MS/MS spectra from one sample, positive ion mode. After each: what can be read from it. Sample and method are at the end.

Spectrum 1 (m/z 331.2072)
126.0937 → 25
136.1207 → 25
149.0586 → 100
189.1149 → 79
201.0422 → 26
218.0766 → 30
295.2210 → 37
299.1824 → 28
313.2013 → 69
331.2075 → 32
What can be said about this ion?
Mass differences fit CH4O to 299.1824. RT 4.7 min.

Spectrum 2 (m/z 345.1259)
92.0222 → 11
135.0443 → 100 C8H7O2+
136.0513 → 17
161.0952 → 70 C11H13O+ loss of C9H9ClO2
163.0786 → 21
185.0278 → 8
193.0888 → 8
281.0438 → 8
327.1971 → 12
343.2686 → 9
Best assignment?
Likely formula C20H21ClO3 ([M+H]+, ion C20H22ClO3+). Confidence 0.75. RT 6.3 min.
Chance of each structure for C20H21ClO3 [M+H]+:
COc1ccc(C(=O)C(Cl)C(=O)c2ccc(C(C)(C)C)cc2)cc1, p=0.38
none of these, p=0.62

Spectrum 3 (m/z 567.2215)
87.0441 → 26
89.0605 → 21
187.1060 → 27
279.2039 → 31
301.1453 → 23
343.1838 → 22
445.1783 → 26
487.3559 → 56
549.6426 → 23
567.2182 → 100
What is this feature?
Small ions: 89.0605 C4H9O2+, 87.0441 C4H7O2+. RT 6.3 min.

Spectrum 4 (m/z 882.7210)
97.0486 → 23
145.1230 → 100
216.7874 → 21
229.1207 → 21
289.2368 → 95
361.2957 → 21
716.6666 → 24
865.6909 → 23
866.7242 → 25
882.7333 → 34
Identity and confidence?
Mass differences fit NH3 to 865.6909. RT 9.1 min.

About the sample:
Sample origin: Homo sapiens
Instrument: maXis
Time: Week 12
Method: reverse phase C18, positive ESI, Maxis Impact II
Material: skin swab, lower back
Clinical group: healthy
Title: Lululemon clothes study
Tags: clothes, beauty
